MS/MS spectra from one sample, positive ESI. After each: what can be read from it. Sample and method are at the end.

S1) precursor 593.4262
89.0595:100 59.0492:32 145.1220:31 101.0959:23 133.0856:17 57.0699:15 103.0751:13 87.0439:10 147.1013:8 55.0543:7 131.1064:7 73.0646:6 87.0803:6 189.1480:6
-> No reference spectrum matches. Formula candidates: C31H61O10+ (score 0.27, explains 97%). Small ions: 89.0595 C4H9O2+, 87.0439 C4H7O2+, 59.0492 C3H7O+, 57.0699 C4H9+, 55.0543 C4H7+. Commonly read as 89.0595 (polyethylene glycol unit), though other structures fit. tR 1189 s.

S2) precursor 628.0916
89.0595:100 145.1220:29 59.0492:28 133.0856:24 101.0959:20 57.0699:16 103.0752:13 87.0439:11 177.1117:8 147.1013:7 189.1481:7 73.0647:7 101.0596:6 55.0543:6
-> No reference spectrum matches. Formula candidates: C28H22NO16+ (score 0.52, explains 97%). Top candidate: [M+NH4]+ of C28H18O16. Assuming C28H22NO16+: peaks explained: 101.0596 C5H9O2+, 89.0595 C4H9O2+, 87.0439 C4H7O2+, 73.0647 C4H9O+, 59.0492 C3H7O+, 57.0699 C4H9+, 55.0543 C4H7+. tR 1191 s.

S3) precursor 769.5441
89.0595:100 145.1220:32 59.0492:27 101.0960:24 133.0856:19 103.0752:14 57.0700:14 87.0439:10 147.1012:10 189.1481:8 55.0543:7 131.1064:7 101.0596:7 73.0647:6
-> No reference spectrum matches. Formula: undetermined. Small ions: 89.0595 C4H9O2+, 87.0439 C4H7O2+, 59.0492 C3H7O+, 57.0700 C4H9+, 55.0543 C4H7+. Commonly read as 89.0595 (polyethylene glycol unit), though other structures fit. tR 1190 s.

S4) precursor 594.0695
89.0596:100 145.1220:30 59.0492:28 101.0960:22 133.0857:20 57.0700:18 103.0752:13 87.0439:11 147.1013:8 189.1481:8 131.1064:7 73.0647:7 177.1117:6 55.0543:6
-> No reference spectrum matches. Formula candidates: C17H25NO20P+ (score 0.09, explains 100%). Small ions: 89.0596 C4H9O2+, 87.0439 C4H7O2+, 59.0492 C3H7O+, 57.0700 C4H9+, 55.0543 C4H7+. Commonly read as 89.0596 (polyethylene glycol unit), though other structures fit. tR 1183 s.

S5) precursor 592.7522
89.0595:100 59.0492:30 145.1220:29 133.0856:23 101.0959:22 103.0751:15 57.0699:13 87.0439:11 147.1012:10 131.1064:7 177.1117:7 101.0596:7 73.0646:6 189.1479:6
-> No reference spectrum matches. Formula: undetermined. Small ions: 89.0595 C4H9O2+, 87.0439 C4H7O2+, 59.0492 C3H7O+, 57.0699 C4H9+. Commonly read as 89.0595 (polyethylene glycol unit), though other structures fit. tR 1186 s.

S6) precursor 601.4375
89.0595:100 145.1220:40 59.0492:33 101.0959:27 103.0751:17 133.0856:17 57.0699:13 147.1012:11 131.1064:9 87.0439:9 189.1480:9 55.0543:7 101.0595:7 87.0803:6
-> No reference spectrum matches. Formula: undetermined. Small ions: 89.0595 C4H9O2+, 87.0439 C4H7O2+, 59.0492 C3H7O+, 57.0699 C4H9+, 55.0543 C4H7+. Commonly read as 89.0595 (polyethylene glycol unit), though other structures fit. tR 1186 s.

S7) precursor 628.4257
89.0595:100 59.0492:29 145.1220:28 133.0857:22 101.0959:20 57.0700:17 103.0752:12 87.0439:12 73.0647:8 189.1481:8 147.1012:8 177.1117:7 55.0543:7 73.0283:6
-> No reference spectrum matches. Formula candidates: C30H62NO12+ (score 0.25, explains 97%). Small ions: 89.0595 C4H9O2+, 87.0439 C4H7O2+, 73.0283 C3H5O2+, 59.0492 C3H7O+, 57.0700 C4H9+, 55.0543 C4H7+. Commonly read as 89.0595 (polyethylene glycol unit), though other structures fit. tR 1188 s.

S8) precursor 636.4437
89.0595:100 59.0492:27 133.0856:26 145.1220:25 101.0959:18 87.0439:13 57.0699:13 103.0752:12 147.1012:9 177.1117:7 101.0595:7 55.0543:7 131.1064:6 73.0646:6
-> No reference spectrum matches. Formula candidates: C36H62NO8+ (score 0.32, explains 97%). Small ions: 89.0595 C4H9O2+, 87.0439 C4H7O2+, 59.0492 C3H7O+, 57.0699 C4H9+, 55.0543 C4H7+. Commonly read as 89.0595 (polyethylene glycol unit), though other structures fit. tR 1186 s.

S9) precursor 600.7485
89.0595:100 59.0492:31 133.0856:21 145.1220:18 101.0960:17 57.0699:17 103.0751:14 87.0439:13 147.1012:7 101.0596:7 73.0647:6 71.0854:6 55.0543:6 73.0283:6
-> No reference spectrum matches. Formula: undetermined. Small ions: 89.0595 C4H9O2+, 87.0439 C4H7O2+, 73.0283 C3H5O2+, 71.0854 C5H11+, 59.0492 C3H7O+, 57.0699 C4H9+, 55.0543 C4H7+. Commonly read as 89.0595 (polyethylene glycol unit), though other structures fit. tR 1190 s.

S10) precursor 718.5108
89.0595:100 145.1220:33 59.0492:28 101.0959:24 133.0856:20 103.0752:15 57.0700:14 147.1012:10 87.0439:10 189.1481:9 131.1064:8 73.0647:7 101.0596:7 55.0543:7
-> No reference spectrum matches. Formula candidates: C38H72NO11+ (score 0.19, explains 100%). Small ions: 89.0595 C4H9O2+, 87.0439 C4H7O2+, 59.0492 C3H7O+, 57.0700 C4H9+, 55.0543 C4H7+. Commonly read as 89.0595 (polyethylene glycol unit), though other structures fit. tR 1184 s.

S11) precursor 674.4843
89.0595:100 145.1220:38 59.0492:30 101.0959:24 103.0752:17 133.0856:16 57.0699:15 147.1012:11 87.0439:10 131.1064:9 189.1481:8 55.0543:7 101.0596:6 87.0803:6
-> Tentative composition C36H68NO10+. The call may need more than this one scan. tR 1191 s.
Peak assignments: 55.0543 C4H7+; 57.0699 C4H9+; 59.0492 C3H7O+; 87.0439 C4H7O2+; 87.0803 C5H11O+; 101.0596 C5H9O2+; 101.0959 C6H13O+; 103.0752 C5H11O2+; 131.1064 C7H15O2+; 145.1220 C8H17O2+; 147.1012 C7H15O3+; 189.1481 C10H21O3+

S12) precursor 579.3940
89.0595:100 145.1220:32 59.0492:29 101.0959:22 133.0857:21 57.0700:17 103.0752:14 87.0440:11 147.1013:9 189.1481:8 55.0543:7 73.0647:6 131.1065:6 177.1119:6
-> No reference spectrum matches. Formula: undetermined. Small ions: 89.0595 C4H9O2+, 87.0440 C4H7O2+, 59.0492 C3H7O+, 57.0700 C4H9+, 55.0543 C4H7+. Commonly read as 89.0595 (polyethylene glycol unit), though other structures fit. tR 1185 s.

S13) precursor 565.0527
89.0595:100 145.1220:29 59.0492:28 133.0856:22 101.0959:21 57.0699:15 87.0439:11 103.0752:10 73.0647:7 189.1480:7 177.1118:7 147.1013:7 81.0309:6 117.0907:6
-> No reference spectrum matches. Formula candidates: C16H21O22+ (score 0.21, explains 96%). Small ions: 89.0595 C4H9O2+, 87.0439 C4H7O2+, 59.0492 C3H7O+, 57.0699 C4H9+. Commonly read as 89.0595 (polyethylene glycol unit), though other structures fit. tR 1188 s.

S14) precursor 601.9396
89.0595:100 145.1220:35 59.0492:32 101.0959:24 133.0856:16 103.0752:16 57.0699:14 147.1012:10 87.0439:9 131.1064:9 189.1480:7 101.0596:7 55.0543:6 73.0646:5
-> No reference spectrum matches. Formula: undetermined. Small ions: 89.0595 C4H9O2+, 87.0439 C4H7O2+, 59.0492 C3H7O+, 57.0699 C4H9+, 55.0543 C4H7+. Commonly read as 89.0595 (polyethylene glycol unit), though other structures fit. tR 1188 s.

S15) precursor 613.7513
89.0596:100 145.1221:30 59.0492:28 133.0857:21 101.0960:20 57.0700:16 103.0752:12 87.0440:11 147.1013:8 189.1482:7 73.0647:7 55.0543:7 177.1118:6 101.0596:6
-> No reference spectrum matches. Formula: undetermined. Small ions: 101.0596 C5H9O2+, 89.0596 C4H9O2+, 87.0440 C4H7O2+, 59.0492 C3H7O+, 57.0700 C4H9+, 55.0543 C4H7+. Commonly read as 89.0596 (polyethylene glycol unit), though other structures fit. tR 1191 s.

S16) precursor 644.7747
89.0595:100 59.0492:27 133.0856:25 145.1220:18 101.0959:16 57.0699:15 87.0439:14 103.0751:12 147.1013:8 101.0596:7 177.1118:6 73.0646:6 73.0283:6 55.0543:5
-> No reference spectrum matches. Formula: undetermined. Small ions: 89.0595 C4H9O2+, 87.0439 C4H7O2+, 73.0283 C3H5O2+, 59.0492 C3H7O+, 57.0699 C4H9+, 55.0543 C4H7+. Commonly read as 89.0595 (polyethylene glycol unit), though other structures fit. tR 1185 s.

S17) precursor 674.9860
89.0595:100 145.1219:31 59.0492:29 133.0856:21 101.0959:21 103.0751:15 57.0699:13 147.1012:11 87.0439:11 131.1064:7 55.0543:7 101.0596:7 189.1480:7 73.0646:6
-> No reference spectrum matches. Formula: undetermined. Small ions: 89.0595 C4H9O2+, 87.0439 C4H7O2+, 59.0492 C3H7O+, 57.0699 C4H9+, 55.0543 C4H7+. Commonly read as 89.0595 (polyethylene glycol unit), though other structures fit. tR 1191 s.

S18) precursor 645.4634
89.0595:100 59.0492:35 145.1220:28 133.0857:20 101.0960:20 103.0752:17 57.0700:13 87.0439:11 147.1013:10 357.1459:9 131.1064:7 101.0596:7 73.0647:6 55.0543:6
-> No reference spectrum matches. Formula: undetermined. Small ions: 89.0595 C4H9O2+, 87.0439 C4H7O2+, 59.0492 C3H7O+, 57.0700 C4H9+, 55.0543 C4H7+. Commonly read as 89.0595 (polyethylene glycol unit), though other structures fit. tR 1189 s.

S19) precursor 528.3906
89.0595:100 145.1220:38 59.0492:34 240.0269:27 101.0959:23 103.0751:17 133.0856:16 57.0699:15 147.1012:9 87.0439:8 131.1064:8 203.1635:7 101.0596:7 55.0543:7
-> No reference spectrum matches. Formula candidates: C29H54NO7+ (score 0.31, explains 100%). Small ions: 89.0595 C4H9O2+, 87.0439 C4H7O2+, 59.0492 C3H7O+, 57.0699 C4H9+, 55.0543 C4H7+. Commonly read as 89.0595 (polyethylene glycol unit), though other structures fit. tR 1186 s.

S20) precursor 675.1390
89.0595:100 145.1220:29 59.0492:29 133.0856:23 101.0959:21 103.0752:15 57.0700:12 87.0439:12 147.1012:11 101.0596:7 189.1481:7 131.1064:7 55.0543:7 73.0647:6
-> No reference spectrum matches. Formula candidates: C27H31O20+ (score 0.82, explains 100%). Top candidate: [M+H]+ of C27H30O20. Assuming C27H31O20+: fragment formulas: 189.1481 C10H21O3+, 147.1012 C7H15O3+, 145.1220 C8H17O2+, 133.0856 C6H13O3+, 131.1064 C7H15O2+, 103.0752 C5H11O2+, 101.0959 C6H13O+, 101.0596 C5H9O2+, 89.0595 C4H9O2+, 87.0439 C4H7O2+, 73.0647 C4H9O+, 59.0492 C3H7O+, 57.0700 C4H9+, 55.0543 C4H7+. tR 1191 s.

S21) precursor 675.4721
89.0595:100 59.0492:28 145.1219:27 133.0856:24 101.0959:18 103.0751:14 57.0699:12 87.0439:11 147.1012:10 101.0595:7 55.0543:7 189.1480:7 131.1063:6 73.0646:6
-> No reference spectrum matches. Formula: undetermined. Small ions: 89.0595 C4H9O2+, 87.0439 C4H7O2+, 59.0492 C3H7O+, 57.0699 C4H9+, 55.0543 C4H7+. Commonly read as 89.0595 (polyethylene glycol unit), though other structures fit. tR 1191 s.

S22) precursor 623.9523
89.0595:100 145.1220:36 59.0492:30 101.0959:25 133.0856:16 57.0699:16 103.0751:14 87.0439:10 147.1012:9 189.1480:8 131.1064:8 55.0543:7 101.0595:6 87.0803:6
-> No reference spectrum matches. Formula: undetermined. Small ions: 89.0595 C4H9O2+, 87.0439 C4H7O2+, 59.0492 C3H7O+, 57.0699 C4H9+, 55.0543 C4H7+. Commonly read as 89.0595 (polyethylene glycol unit), though other structures fit. tR 1184 s.

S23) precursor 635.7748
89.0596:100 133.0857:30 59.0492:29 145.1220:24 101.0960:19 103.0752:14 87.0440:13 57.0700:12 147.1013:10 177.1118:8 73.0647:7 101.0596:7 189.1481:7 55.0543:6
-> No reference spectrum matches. Formula: undetermined. Small ions: 89.0596 C4H9O2+, 87.0440 C4H7O2+, 59.0492 C3H7O+, 57.0700 C4H9+, 55.0543 C4H7+. Commonly read as 89.0596 (polyethylene glycol unit), though other structures fit. tR 1185 s.

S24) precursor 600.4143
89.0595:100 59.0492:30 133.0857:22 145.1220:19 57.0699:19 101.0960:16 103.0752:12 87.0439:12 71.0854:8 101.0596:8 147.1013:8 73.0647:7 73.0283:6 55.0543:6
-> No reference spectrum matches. Formula: undetermined. Small ions: 89.0595 C4H9O2+, 87.0439 C4H7O2+, 73.0283 C3H5O2+, 71.0854 C5H11+, 59.0492 C3H7O+, 57.0699 C4H9+, 55.0543 C4H7+. Commonly read as 89.0595 (polyethylene glycol unit), though other structures fit. tR 1191 s.

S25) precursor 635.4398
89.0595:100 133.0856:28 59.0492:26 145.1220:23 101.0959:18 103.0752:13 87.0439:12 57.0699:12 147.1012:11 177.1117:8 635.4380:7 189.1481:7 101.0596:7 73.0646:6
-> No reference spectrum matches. Formula: undetermined. Small ions: 89.0595 C4H9O2+, 87.0439 C4H7O2+, 59.0492 C3H7O+, 57.0699 C4H9+. Commonly read as 89.0595 (polyethylene glycol unit), though other structures fit. tR 1185 s.

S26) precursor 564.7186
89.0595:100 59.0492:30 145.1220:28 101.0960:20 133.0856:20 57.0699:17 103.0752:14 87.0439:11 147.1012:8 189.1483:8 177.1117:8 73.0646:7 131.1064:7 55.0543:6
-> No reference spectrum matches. Formula: undetermined. Small ions: 89.0595 C4H9O2+, 87.0439 C4H7O2+, 59.0492 C3H7O+, 57.0699 C4H9+, 55.0543 C4H7+. Commonly read as 89.0595 (polyethylene glycol unit), though other structures fit. tR 1188 s.

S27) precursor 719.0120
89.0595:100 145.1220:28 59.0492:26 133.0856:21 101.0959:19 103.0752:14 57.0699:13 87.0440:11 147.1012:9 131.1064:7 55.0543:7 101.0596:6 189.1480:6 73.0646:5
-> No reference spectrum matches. Formula candidates: C25H20O23P+ (score 0.08, explains 96%). Small ions: 89.0595 C4H9O2+, 87.0440 C4H7O2+, 59.0492 C3H7O+, 57.0699 C4H9+, 55.0543 C4H7+. Commonly read as 89.0595 (polyethylene glycol unit), though other structures fit. tR 1190 s.

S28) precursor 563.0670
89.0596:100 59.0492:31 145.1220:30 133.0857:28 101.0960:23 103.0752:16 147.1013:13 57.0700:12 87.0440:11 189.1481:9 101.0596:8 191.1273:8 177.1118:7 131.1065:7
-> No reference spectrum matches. Formula candidates: C24H19O16+ (score 0.63, explains 96%). Assuming C24H19O16+: fragments: 101.0596 C5H9O2+, 89.0596 C4H9O2+, 87.0440 C4H7O2+, 59.0492 C3H7O+, 57.0700 C4H9+. tR 1184 s.

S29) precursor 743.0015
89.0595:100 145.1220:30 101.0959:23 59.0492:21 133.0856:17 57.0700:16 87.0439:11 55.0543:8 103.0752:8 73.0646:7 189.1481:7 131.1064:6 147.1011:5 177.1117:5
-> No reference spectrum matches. Formula: undetermined. Small ions: 89.0595 C4H9O2+, 87.0439 C4H7O2+, 59.0492 C3H7O+, 57.0700 C4H9+, 55.0543 C4H7+. Commonly read as 89.0595 (polyethylene glycol unit), though other structures fit. tR 1186 s.

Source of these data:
Acquired on: Q Exactive HF
This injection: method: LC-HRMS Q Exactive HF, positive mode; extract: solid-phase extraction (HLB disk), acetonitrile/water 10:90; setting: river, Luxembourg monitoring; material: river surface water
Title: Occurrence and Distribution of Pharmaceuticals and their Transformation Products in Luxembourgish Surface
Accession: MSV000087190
